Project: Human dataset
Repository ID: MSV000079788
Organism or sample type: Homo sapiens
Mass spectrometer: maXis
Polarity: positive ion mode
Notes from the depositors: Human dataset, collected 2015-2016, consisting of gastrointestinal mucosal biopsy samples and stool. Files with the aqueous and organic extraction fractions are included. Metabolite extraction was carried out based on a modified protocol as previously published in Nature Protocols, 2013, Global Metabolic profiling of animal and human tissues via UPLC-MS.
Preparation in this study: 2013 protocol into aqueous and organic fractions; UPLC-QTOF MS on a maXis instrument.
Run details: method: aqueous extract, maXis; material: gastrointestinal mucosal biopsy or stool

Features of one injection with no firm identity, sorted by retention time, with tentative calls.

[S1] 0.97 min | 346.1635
DOMINANT, >20%	246.1119 [C14H16NO3+], 284.1270 [C17H18NO3+ loss of C2H6O2], 285.1344 [C17H19NO3+•], 286.1383, 346.1643 [C19H24NO5+ precursor]
INTERMEDIATE, 5-20%	167.0797, 168.0808 [C12H10N+], 183.1121, 184.0762 [C12H10NO+], 185.0832 [C12H11NO+•], 186.0902 [C12H12NO+], 201.1234, 231.1683, 344.1872
Result: Best ion formula, uncertain: C19H24NO5+. A better scan would help confirm this.
Chance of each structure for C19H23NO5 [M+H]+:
- Tretoquinol, COc1cc(CC2NCCc3cc(O)c(O)cc32)cc(OC)c1OC: 13%
- COC(=O)C12CCC(=O)c3ccc(C)c(c31)N(C(=O)OC(C)(C)C)C2: 4%
- something else: 83%

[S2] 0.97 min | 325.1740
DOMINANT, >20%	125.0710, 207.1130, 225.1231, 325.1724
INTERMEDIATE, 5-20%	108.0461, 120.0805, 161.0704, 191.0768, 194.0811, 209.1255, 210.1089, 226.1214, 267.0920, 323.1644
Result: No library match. Candidate ion formulas, none certain: C16H25N2O5+, score 0.30. Small ions: 120.0805 C8H10N+. Possible markers: 120.0805 (phenylalanine immonium).

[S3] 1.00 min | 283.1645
DOMINANT, >20%	165.0544 [C9H9O3+], 183.1123 [C9H15N2O2+], 283.1639 [C14H23N2O4+ precursor]
INTERMEDIATE, 5-20%	101.0598 [C5H9O2+], 120.0801 [C8H10N+], 137.1080 [C8H13N2+], 181.0960, 184.1153
MINOR, <5%	110.0700, 166.0588, 182.0811 [C9H12NO3+], 193.0956, 265.1472, 281.1479
Result: Best ion formula, uncertain: C14H23N2O4+.

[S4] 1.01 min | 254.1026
DOMINANT, >20%	94.0300, 112.0399 [C5H6NO2+], 122.0235 [C6H4NO2+], 136.0767 [C8H10NO+], 140.0345 [C6H6NO3+], 152.0700 [C8H10NO2+], 152.1070 [C9H14NO+], 154.0499 [C7H8NO3+], 175.1250, 178.0848, 193.1340, 252.1203
INTERMEDIATE, 5-20%	101.0626, 120.0803 [C8H10N+]
Result: Likely formula C12H15NO5 ([M+H]+, ion C12H16NO5+). A better scan would help confirm this.

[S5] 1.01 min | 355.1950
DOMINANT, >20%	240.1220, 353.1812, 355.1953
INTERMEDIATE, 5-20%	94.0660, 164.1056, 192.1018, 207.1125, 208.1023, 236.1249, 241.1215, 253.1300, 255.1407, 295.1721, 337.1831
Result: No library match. No formula scored well. Small ions: 94.0660 C6H8N+.

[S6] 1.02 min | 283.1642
DOMINANT, >20%	165.0537 [C9H9O3+], 183.1122 [C9H15N2O2+], 283.1638 [C14H23N2O4+ precursor]
INTERMEDIATE, 5-20%	101.0607 [C5H9O2+], 123.0433 [C7H7O2+], 165.1012 [C9H13N2O+], 184.1153
MINOR, <5%	124.0913, 137.0574, 137.1081 [C8H13N2+], 164.0707 [C9H10NO2+], 166.0960, 176.1058, 281.1477
Result: Likely formula C14H22N2O4 ([M+H]+, ion C14H23N2O4+). A better scan would help confirm this.

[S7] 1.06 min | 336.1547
DOMINANT, >20%	130.0876, 180.1008 [C10H14NO2+], 191.0778, 210.1117 [C11H16NO3+], 216.1133 [C12H14N3O+], 230.1296 [C13H16N3O+], 246.1234 [C13H16N3O2+ loss of C3H6O3], 258.1210 [C11H18N2O5+•], 276.1325 [C14H18N3O3+ loss of C2H4O2], 282.1212 [C13H18N2O5+•], 300.1331 [C16H18N3O3+ loss of 2 H2O], 318.1414
INTERMEDIATE, 5-20%	120.0823, 160.0866 [C9H10N3+]
Result: Likely formula C16H21N3O5 ([M+H]+, ion C16H22N3O5+).

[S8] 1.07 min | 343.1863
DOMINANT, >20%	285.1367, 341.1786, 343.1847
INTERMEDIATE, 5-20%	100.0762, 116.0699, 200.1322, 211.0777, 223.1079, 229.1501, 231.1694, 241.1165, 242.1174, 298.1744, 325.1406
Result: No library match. No formula scored well. Small ions: 116.0699 C5H10NO2+, 100.0762 C5H10NO+.

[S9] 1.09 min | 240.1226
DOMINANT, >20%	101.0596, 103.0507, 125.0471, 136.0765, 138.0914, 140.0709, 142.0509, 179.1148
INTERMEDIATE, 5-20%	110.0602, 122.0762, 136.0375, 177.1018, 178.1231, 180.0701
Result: Likely formula C12H17NO4 ([M+H]+, ion C12H18NO4+).

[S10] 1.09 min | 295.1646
DOMINANT, >20%	101.0599 [C5H9O2+], 120.0809 [C8H10N+], 146.0584, 149.1075 [C9H13N2+], 164.0674, 166.0865 [C9H12NO2+], 177.1027 [C10H13N2O+], 178.0845, 179.0873, 196.0956 [C10H14NO3+ loss of C5H9NO], 293.1532, 295.1634 [C15H23N2O4+ precursor]
INTERMEDIATE, 5-20%	136.0738, 152.0709 [C8H10NO2+]
Result: Likely formula C15H22N2O4 ([M+H]+, ion C15H23N2O4+). A better scan would help confirm this.

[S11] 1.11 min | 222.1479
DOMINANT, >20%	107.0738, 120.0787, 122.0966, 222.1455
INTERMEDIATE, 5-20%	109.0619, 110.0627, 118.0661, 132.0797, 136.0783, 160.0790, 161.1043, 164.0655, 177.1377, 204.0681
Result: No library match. Candidate ion formulas, none certain: C13H20NO2+, score 0.23. Small ions: 122.0966 C8H12N+, 118.0661 C8H8N+.

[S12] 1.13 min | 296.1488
DOMINANT, >20%	97.0779, 120.0798 [C8H10N+], 136.0747 [C8H10NO+], 149.1082, 164.0720, 178.0857 [C10H12NO2+], 196.0960 [C10H14NO3+], 197.1291, 296.1479 [C15H22NO5+ precursor]
INTERMEDIATE, 5-20%	134.0610 [C8H8NO+], 166.0827, 195.1113, 234.1215, 237.1659
Result: Best ion formula, uncertain: C15H22NO5+.

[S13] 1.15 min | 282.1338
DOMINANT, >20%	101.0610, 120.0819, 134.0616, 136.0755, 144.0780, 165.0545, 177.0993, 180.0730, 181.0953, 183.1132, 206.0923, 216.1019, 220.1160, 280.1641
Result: The ion is C14H20NO5+. A better scan would help confirm this.

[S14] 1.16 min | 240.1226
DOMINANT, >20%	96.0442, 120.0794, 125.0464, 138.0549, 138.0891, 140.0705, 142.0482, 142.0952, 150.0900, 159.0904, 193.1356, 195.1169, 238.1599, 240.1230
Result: Best ion formula, uncertain: C12H18NO4+. A better scan would help confirm this.

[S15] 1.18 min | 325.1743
DOMINANT, >20%	125.0712 [C6H9N2O+], 225.1223 [C11H17N2O3+], 325.1747 [C16H25N2O5+ precursor]
INTERMEDIATE, 5-20%	101.0599 [C5H9O2+], 165.1018 [C9H13N2O+], 166.0851, 183.1132 [C9H15N2O2+], 207.1117 [C11H15N2O2+], 210.1108, 223.1179, 226.1241, 234.1466, 265.1659, 279.1670
Result: Best ion formula, uncertain: C16H25N2O5+.

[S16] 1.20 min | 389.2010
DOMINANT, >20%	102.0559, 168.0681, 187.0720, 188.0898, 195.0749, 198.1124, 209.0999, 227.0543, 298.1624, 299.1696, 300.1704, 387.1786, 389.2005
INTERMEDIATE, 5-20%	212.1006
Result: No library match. No formula scored well. Small ions: 102.0559 C4H8NO2+.

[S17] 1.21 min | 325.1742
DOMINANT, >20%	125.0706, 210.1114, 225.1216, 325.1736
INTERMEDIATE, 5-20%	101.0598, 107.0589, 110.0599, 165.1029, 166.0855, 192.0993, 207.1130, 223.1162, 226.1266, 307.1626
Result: Likely formula C16H24N2O5 ([M+H]+, ion C16H25N2O5+).

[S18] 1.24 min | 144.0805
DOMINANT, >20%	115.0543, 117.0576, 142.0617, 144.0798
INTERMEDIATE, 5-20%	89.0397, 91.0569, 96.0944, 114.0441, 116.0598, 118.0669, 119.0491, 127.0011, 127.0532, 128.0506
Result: The ion is C10H10N+. A better scan would help confirm this.

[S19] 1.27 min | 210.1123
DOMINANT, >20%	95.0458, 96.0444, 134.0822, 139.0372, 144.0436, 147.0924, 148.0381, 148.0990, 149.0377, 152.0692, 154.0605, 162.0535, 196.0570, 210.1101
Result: Likely formula C11H15NO3 ([M+H]+, ion C11H16NO3+). Some main peaks are unassigned, so the spectrum may be mixed.

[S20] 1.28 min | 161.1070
DOMINANT, >20%	115.0543 [C9H7+ loss of CH6N2], 143.0730 [C10H9N+•], 144.0807 [C10H10N+ loss of NH3]
INTERMEDIATE, 5-20%	116.0570, 117.0681, 127.0537, 128.0504, 142.0651, 144.0449, 145.0840, 155.0595
MINOR, <5%	118.0671, 146.0879, 156.0622
Result: Likely Tryptamine, NCCc1c[nH]c2ccccc12 (C10H12N2, [M+H]+). Class: Indoles and derivatives.
Chance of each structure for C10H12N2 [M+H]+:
- Tryptamine, NCCc1c[nH]c2ccccc12: 83%
- something else: 17%

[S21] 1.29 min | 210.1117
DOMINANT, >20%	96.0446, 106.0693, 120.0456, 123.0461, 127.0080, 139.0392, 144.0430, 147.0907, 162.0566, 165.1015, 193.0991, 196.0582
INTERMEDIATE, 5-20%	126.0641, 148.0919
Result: Likely formula C11H15NO3 ([M+H]+, ion C11H16NO3+). Some main peaks are unassigned, so the spectrum may be mixed.

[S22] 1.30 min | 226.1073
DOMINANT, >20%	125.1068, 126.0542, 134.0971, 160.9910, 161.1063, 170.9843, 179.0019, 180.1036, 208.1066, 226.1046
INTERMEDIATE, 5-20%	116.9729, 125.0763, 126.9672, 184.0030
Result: Best ion formula, uncertain: C11H16NO4+. A better scan would help confirm this. Some main peaks are unassigned, so the spectrum may be mixed.

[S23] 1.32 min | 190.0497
DOMINANT, >20%	116.0495 [C8H6N+ loss of C2H2O3], 144.0444 [C9H6NO+ loss of CH2O2], 162.0548 [C9H8NO2+ loss of CO]
INTERMEDIATE, 5-20%	114.0888, 117.0527, 118.0606, 120.0829, 145.0486, 145.0829, 146.0568, 163.0580, 172.0384 [C10H6NO2+ loss of H2O], 190.0492 [C10H8NO3+ precursor]
MINOR, <5%	162.0917
Result: Likely formula C10H7NO3 ([M+H]+, ion C10H8NO3+). A better scan would help confirm this.
Chance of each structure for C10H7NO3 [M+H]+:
- Kynurenic acid, O=C(O)c1cc(=O)c2ccccc2[nH]1: 32%
- 8-hydroxy-2-quinolinecarboxylic acid, O=C(O)c1ccc2cccc(O)c2n1: 4%
- something else: 64%

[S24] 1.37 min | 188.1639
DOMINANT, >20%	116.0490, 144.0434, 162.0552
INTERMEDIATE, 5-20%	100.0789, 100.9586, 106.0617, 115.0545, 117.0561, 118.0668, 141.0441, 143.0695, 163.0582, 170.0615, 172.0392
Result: Best ion formula, uncertain: C10H22NO2+. Some main peaks are unassigned, so the spectrum may be mixed.

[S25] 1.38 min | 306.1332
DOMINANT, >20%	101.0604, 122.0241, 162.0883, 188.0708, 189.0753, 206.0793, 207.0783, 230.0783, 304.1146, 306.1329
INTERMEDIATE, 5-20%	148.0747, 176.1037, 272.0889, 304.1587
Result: Best ion formula, uncertain: C16H20NO5+.

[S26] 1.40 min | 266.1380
DOMINANT, >20%	120.0811 [C8H10N+], 148.0774, 166.0835, 180.1019 [C10H14NO2+ loss of C4H6O2], 266.1375 [C14H20NO4+ precursor]
INTERMEDIATE, 5-20%	96.0453 [C5H6NO+], 118.0640, 134.0607 [C8H8NO+], 136.0764 [C8H10NO+], 163.1214, 181.1052, 220.1343 [C13H18NO2+ loss of CH2O2], 221.1250, 264.1577
Result: The ion is C14H20NO4+. A better scan would help confirm this.

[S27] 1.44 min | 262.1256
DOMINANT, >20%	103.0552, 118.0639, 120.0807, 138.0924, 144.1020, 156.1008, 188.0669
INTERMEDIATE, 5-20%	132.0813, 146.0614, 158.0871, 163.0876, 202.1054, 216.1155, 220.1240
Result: Best ion formula, uncertain: C11H20NO6+. This spectrum alone may not be enough to confirm it.

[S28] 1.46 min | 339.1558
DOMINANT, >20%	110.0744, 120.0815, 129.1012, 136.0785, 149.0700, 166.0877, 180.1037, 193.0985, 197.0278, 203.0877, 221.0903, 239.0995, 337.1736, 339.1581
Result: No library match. No formula scored well. Mass differences fit C6H10O4 to 193.0985, C8H13NO5 to 136.0785. Small ions: 120.0815 C8H10N+. Possible markers: 120.0815 (phenylalanine immonium).

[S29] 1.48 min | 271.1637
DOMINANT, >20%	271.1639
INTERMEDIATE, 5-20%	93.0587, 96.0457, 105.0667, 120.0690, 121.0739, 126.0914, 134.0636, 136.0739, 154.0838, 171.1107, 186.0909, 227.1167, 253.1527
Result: Best ion formula, uncertain: C13H23N2O4+. A better scan would help confirm this.
